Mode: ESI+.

{"title": 1, "selected_ion_mz": 639.5347, "peak_list": {"81.0707": [71, "C6H9+"],"109.1004": [84, "C8H13+"],"121.1017": [128, "C9H13+"],"135.1190": 194,"147.1147": 107,"149.1339": 160,"159.1173": [62, "C12H15+"],"163.1499": 88,"175.1507": 104,"189.1646": [126, "C14H21+"],"199.1493": 61,"215.1831": 92,"217.1936": 83,"229.1938": [126, "C17H25+"],"243.2155": 103,"245.1574": 73,"247.1695": [79, "C16H23O2+"],"261.1854": [132, "C17H25O2+"],"321.2588": [94, "C24H33+"],"327.2369": 61,"339.2921": 215,"340.2910": 75,"355.2636": [163, "C24H35O2+"],"357.2789": [999, "C24H37O2+"],"358.2815": 295,"574.5217": 95,"636.5095": 95,"637.4818": 340}}
ID: Ion formula probably C42H71O4+. Likely class: Steroids and steroid derivatives. (p = 0.60). RT 10.5 min.

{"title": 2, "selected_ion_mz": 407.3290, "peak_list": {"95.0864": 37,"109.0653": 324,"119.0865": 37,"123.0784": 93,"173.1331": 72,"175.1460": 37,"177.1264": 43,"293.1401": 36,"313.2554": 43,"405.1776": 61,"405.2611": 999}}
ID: Ion formula probably C27H44NaO+. This ion alone may not settle the call. Much of the strong signal is not assigned to this ion. RT 10.1 min.

{"title": 3, "selected_ion_mz": 637.5193, "peak_list": {"95.0844": 39,"109.1017": [42, "C8H13+"],"121.0991": 34,"135.1166": [44, "C10H15+"],"147.1154": 44,"149.1318": [41, "C11H17+"],"161.1320": [81, "C12H17+"],"163.1472": 37,"175.1482": [76, "C13H19+"],"187.1458": 48,"195.1393": 43,"201.1670": 70,"215.1780": 71,"229.1947": [40, "C17H25+"],"243.2147": 41,"247.1677": 69,"261.1881": 146,"281.2486": [47, "C18H33O2+"],"321.2577": 39,"337.2756": 35,"339.2706": 48,"355.2624": [142, "C24H35O2+"],"356.2680": 53,"357.2792": [999, "C24H37O2+"],"358.2824": 237,"578.5099": 35,"584.5015": 42,"634.5139": 47}}
ID: Likely CCCCCC=CCC=CCCCCCCCC(=O)OC1CCC2(C)C(CCC3C2CC(O)C2(C)C(C(C)CCC(=O)O)CCC32)C1 or a close isomer (C42H70O5, [M+H-H2O]+). Likely class: Steroids and steroid derivatives. A better scan would help confirm this. (p = 0.85). RT 10.1 min.
Chance of each structure for C42H70O5 [M+H-H2O]+: CCCCCC=CCC=CCCCCCCCC(=O)OC1CCC2(C)C(CCC3C2CC(O)C2(C)C(C(C)CCC(=O)O)CCC32)C1 (0.29); CCCCCC=CCC=CCCCCCCCC(=O)OC1CCC2(C)C(C1)CC(O)C1C2CCC2(C)C(C(C)CCC(=O)O)CCC12 (in silico) (0.06); none of these (0.65)

{"title": 4, "selected_ion_mz": 686.5345, "peak_list": {"95.0861": [74, "C7H11+"],"109.0992": 97,"135.1164": [72, "C10H15+"],"147.1166": [86, "C11H15+"],"158.0814": [116, "C7H12NO3+"],"161.1346": 105,"175.1497": 96,"201.1656": 67,"203.1429": [61, "C14H19O+"],"213.1663": 59,"215.1794": [129, "C16H23+"],"225.1649": [87, "C17H21+"],"230.1611": 53,"241.1950": [59, "C18H25+"],"306.2101": 52,"321.2566": [164, "C24H33+"],"339.2695": [290, "C24H35O+"],"340.2714": 81,"355.2656": 87,"357.2767": [202, "C24H37O2+"],"413.2448": 59,"414.3002": [999, "C26H40NO3+"],"415.3057": 352,"429.3290": 103,"631.4826": 70,"655.4601": 111,"683.4757": 67,"683.5201": 59}}
ID: Likely formula C42H71NO6 ([M+H]+, ion C42H72NO6+). Likely class: Steroids and steroid derivatives. (p = 0.87). RT 9.7 min.
Chance of each structure for C42H71NO6 [M+H]+: CCCCCCC=CCCCCCCCC(=O)OC1CCC2(C)C(CCC3C2CC(O)C2(C)C(C(C)CCC(=O)NCC(=O)O)CCC32)C1 (0.48); CCCCCCC=CCCCCCCCC(=O)OC1CCC2(C)C(C1)CC(O)C1C2CCC2(C)C(C(C)CCC(=O)NCC(=O)O)CCC12 (in silico) (0.04); none of these (0.48)

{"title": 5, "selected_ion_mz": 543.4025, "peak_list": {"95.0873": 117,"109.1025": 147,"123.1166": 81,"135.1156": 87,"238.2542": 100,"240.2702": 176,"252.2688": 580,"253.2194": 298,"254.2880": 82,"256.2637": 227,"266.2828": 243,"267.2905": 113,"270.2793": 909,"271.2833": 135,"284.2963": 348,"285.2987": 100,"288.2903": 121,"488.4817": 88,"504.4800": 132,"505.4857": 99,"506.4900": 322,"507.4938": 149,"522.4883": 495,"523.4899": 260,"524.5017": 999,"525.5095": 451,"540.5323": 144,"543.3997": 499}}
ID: Small ions: 123.1166 C9H15+. RT 9.8 min.

{"title": 6, "selected_ion_mz": 554.5141, "peak_list": {"81.0709": [72, "C6H9+"],"95.0861": [187, "C7H11+"],"123.1186": 66,"240.2690": [76, "C16H34N+"],"252.2686": [300, "C17H34N+"],"253.2157": [324, "C16H29O2+"],"253.2721": 100,"254.2178": 67,"254.2491": [77, "C16H32NO+"],"254.2830": [98, "C17H36N+"],"264.2671": [69, "C18H34N+"],"266.2844": [390, "C18H36N+"],"267.2357": 105,"267.2892": 142,"270.2784": [500, "C17H36NO+"],"271.2838": 163,"284.2952": [580, "C18H38NO+"],"285.2965": 119,"294.2800": [70, "C19H36NO+"],"302.3047": [98, "C18H40NO2+"],"518.4909": [86, "C34H64NO2+ loss of 2 H2O"],"520.5098": 342,"521.5129": 94,"536.5025": [662, "C34H66NO3+ loss of H2O"],"537.5072": 253,"538.5200": 999,"539.5217": 273,"551.6310": 124}}
ID: The ion is C34H68NO4+. Likely class: Sphingolipids. (p = 1.00). RT 10.0 min.

{"title": 7, "selected_ion_mz": 663.4924, "peak_list": {"128.0327": [22, "C3H7NNaO3+"],"334.2365": 12,"403.2576": [14, "C21H36N2NaO4+"],"421.2673": [96, "C21H38N2NaO5+"],"422.2723": 22,"435.2852": [20, "C22H40N2NaO5+"],"530.4567": 6,"531.4605": [7, "C31H63O6+"],"558.4482": [13, "C33H61NNaO4+"],"559.4507": 7,"576.4611": 104,"577.4644": 44,"601.4924": [10, "C35H66N2NaO4+ loss of CH2O3"],"645.4807": [38, "C36H66N2NaO6+ loss of H2O"],"646.4813": 11,"661.4651": 9,"663.4928": [999, "C36H68N2NaO7+ precursor"]}}
ID: [M+Na]+ of C36H68N2O7; a weak lead is Topostin D (D640), CCCCCCCCCCCCCC(CC(=O)NCC(=O)NC(CO)C(=O)O)OC(=O)CCCCCCCCCCCC(C)C or something close to it. Likely class: Carboxylic acids and derivatives. (p = 0.53). RT 9.7 min.
Chance of each structure for C36H68N2O7 [M+Na]+: CC(C)CCCCCCCCCCCC(=O)OC(CCCCCCCCCCC(C)C)CC(=O)NCC(=O)NC(CO)C(=O)O (0.30); Topostin D (D640), CCCCCCCCCCCCCC(CC(=O)NCC(=O)NC(CO)C(=O)O)OC(=O)CCCCCCCCCCCC(C)C (0.11); NAGlySer 15:0/16:0, CCCCCCCCCCCCCCC(=O)OC(CCCCCCCC)CCCCCCC(=O)NCC(=O)NC(CO)C(=O)O (0.04); CC(C)CCCCCCCCCCCC(CC(=O)NCC(=O)NC(CO)C(=O)O)OC(=O)CCCCCCCCCCC(C)C (in silico) (0.03); none of these (0.52)

{"title": 8, "selected_ion_mz": 399.3624, "peak_list": {"79.0535": [71, "C6H7+"],"81.0710": 54,"91.0537": [50, "C7H7+"],"95.0849": [83, "C7H11+"],"97.0645": [659, "C6H9O+"],"98.0680": 75,"107.0852": [63, "C8H11+"],"109.0646": [999, "C7H9O+"],"109.1012": [56, "C8H13+"],"110.0678": 66,"121.0994": 47,"123.0798": [162, "C8H11O+"],"123.1169": [65, "C9H15+"],"135.1171": [47, "C10H15+"],"145.1013": [44, "C11H13+"],"147.1178": 78,"149.1333": [60, "C11H17+"],"159.1175": [75, "C12H15+"],"161.1326": [82, "C12H17+"],"163.1107": 54,"173.1305": 68,"177.1283": [70, "C12H17O+"],"177.1653": 39,"201.1626": [51, "C15H21+"],"215.1810": 44,"241.1930": 68,"381.3509": [110, "C28H45+ loss of H2O"],"399.3618": [527, "C28H47O+ precursor"]}}
ID: Tentatively campest-4-en-3-one, CC(C)C(C)CCC(C)C1CCC2C3CCC4=CC(=O)CCC4(C)C3CCC12C (C28H46O, [M+H]+). Likely class: Steroids and steroid derivatives. (p = 0.69). RT 10.3 min.
Chance of each structure for C28H46O [M+H]+: campest-4-en-3-one, CC(C)C(C)CCC(C)C1CCC2C3CCC4=CC(=O)CCC4(C)C3CCC12C (0.69); CCC(C)CCCC(C)C1CCC2C3CCC4=CC(=O)CCC4(C)C3CCC12C (0.03); none of these (0.28)

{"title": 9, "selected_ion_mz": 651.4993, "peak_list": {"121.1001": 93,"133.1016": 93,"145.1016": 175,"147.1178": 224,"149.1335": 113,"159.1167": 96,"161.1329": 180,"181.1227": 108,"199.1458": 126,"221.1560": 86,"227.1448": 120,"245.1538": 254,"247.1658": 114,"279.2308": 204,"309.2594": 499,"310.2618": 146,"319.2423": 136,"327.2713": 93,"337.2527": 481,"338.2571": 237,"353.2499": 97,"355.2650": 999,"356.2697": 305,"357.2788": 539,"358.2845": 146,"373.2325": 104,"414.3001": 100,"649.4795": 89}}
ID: Small ions: 161.1329 C12H17+, 159.1167 C12H15+, 147.1178 C11H15+, 145.1016 C11H13+, 133.1016 C10H13+. RT 9.7 min.

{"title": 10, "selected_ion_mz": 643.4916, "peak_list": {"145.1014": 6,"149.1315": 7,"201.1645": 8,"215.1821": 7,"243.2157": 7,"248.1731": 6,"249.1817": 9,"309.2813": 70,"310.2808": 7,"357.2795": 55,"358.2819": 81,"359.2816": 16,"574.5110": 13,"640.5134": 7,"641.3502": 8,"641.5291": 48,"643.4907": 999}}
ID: Ion formula probably C38H68NaO6+. A better scan would help confirm this. RT 10.5 min.

{"title": 11, "selected_ion_mz": 659.5621, "peak_list": {"95.0850": [96, "C7H11+"],"121.1008": [109, "C9H13+"],"123.1171": [94, "C9H15+"],"125.0953": [69, "C8H13O+"],"135.1161": [286, "C10H15+"],"149.1321": [273, "C11H17+"],"163.1489": [238, "C12H19+"],"164.1521": 69,"177.1648": [192, "C13H21+"],"181.1230": [81, "C11H17O2+"],"189.1651": 73,"191.1792": [91, "C14H23+"],"195.1388": [181, "C12H19O2+"],"205.1580": [87, "C14H21O+"],"209.1551": 149,"247.2423": [168, "C18H31+"],"249.1870": 123,"263.2007": [167, "C17H27O2+"],"265.2533": [291, "C18H33O+"],"266.2556": 82,"283.2630": [256, "C18H35O2+"],"323.2746": [177, "C24H35+"],"341.2823": [108, "C24H37O+"],"357.2777": [115, "C24H37O2+"],"358.2833": 75,"359.2943": [999, "C24H39O2+"],"360.2982": 255,"657.5018": 124}}
ID: Likely formula C42H74O5 ([M+H]+, ion C42H75O5+). Likely class: Steroids and steroid derivatives. (p = 0.84). RT 10.4 min.

{"title": 12, "selected_ion_mz": 670.5408, "peak_list": {"135.1171": [53, "C10H15+"],"147.1167": [53, "C11H15+"],"149.1322": [46, "C11H17+"],"158.0813": [149, "C7H12NO3+"],"161.1318": [71, "C12H17+"],"163.1119": [41, "C11H15O+"],"173.1330": 38,"175.1474": [44, "C13H19+"],"189.1268": 37,"201.1632": [161, "C15H21+"],"211.1496": 35,"212.1282": 37,"213.1647": [51, "C16H21+"],"215.1795": [205, "C16H23+"],"227.1813": 40,"229.1573": 53,"229.1947": [78, "C17H25+"],"238.1440": 38,"243.1756": [69, "C17H23O+"],"243.2103": [60, "C18H27+"],"304.1894": [45, "C18H26NO3+"],"318.2068": [65, "C19H28NO3+"],"321.2571": [160, "C24H33+"],"339.2683": [413, "C24H35O+"],"340.2722": 71,"414.3009": [999, "C26H40NO3+"],"415.3043": 284,"416.3095": 47}}
ID: [M+H-H2O]+ of C42H73NO6; a weak lead is CCCCCCCCCCCCCCCC(=O)OC1CCC2(C)C(CCC3C2CC(O)C2(C)C(C(C)CCC(=O)NCC(=O)O)CCC32)C1 or something close to it. (p = 0.55). RT 10.0 min.
Chance of each structure for C42H73NO6 [M+H-H2O]+: CCCCCCCCCCCCCCCC(=O)OC1CCC2(C)C(CCC3C2CC(O)C2(C)C(C(C)CCC(=O)NCC(=O)O)CCC32)C1 (0.55); none of these (0.45)

{"title": 13, "selected_ion_mz": 429.3732, "peak_list": {"95.0848": 34,"121.1017": 36,"137.0960": [72, "C9H13O+"],"149.0956": [114, "C10H13O+"],"159.1155": 36,"163.0755": 32,"163.1124": [153, "C11H15O+"],"165.0910": [999, "C10H13O2+"],"166.0953": 90,"173.1331": 31,"175.1124": [65, "C12H15O+"],"177.0913": [226, "C11H13O2+"],"177.1259": 50,"178.0935": 45,"179.1075": [66, "C11H15O2+"],"180.1069": 30,"187.1097": 50,"189.1283": 37,"191.1066": [222, "C12H15O2+"],"192.1093": 40,"201.1280": [41, "C14H17O+"],"203.1420": 30,"205.1224": [139, "C13H17O2+"],"215.1437": 35,"219.1385": [78, "C14H19O2+"],"233.1506": 49,"275.1997": 29,"429.3744": [215, "C29H49O2+ precursor"]}}
ID: Likely formula C29H48O2 ([M+H]+, ion C29H49O2+). Likely class: Prenol lipids. (p = 0.72). RT 9.7 min.
Chance of each structure for C29H48O2 [M+H]+: C=C(C)CCCC(C)CCCC(C)CCCC1(C)CCc2c(C)c(O)c(C)c(C)c2O1 (0.30); C=C(C)C(CCC(C)CCCC(C)C)CCC1(C)CCc2c(C)c(O)c(C)c(C)c2O1 (0.03); none of these (0.67)

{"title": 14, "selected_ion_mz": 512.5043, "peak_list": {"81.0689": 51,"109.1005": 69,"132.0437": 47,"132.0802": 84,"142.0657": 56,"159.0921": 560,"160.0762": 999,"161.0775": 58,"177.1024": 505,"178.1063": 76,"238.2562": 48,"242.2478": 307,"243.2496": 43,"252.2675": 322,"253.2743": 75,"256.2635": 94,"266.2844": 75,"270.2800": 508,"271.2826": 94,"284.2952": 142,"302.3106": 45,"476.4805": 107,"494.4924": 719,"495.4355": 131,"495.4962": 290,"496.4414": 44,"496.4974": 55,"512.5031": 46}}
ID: The ion is C32H66NO3+. A better scan would help confirm this. RT 10.1 min.

{"title": 15, "selected_ion_mz": 453.3347, "peak_list": {"187.0365": [999, "C9H8NaO3+"],"188.0399": 130,"205.0473": 21,"453.3340": [127, "C28H46NaO3+ precursor"]}}
ID: Ion formula probably C28H46NaO3+. (p = 0.58). RT 9.9 min.
Chance of each structure for C28H46O3 [M+Na]+: Cc1c(O)cc2c(c1C=O)OC(C)(CCCC(C)CCCC(C)CCCC(C)C)CC2 (0.11); Cc1cc(O)c(C=O)c2c1OC(C)(CCCC(C)CCCC(C)CCCC(C)C)CC2 (0.10); CC(=O)c1c(O)ccc2c1OC(C)(CCCC(C)CCCC(C)CCCC(C)C)CC2 (0.06); CC(=O)c1cc2c(cc1O)OC(C)(CCCC(C)CCCC(C)CCCC(C)C)CC2 (0.04); none of these (0.69)

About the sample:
Organism: Homo sapiens
MS platform: maXis
Preparation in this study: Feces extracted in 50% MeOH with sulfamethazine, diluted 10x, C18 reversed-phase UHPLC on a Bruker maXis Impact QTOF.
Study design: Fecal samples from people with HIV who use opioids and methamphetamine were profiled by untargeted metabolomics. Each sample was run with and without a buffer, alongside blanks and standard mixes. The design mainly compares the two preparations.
Sample metadata: method: C18 RP-UHPLC, Bruker maXis Impact; clinical group: HIV infection with opioid and methamphetamine addiction; material: feces; extract: 50% methanol; treatment: no buffer
Data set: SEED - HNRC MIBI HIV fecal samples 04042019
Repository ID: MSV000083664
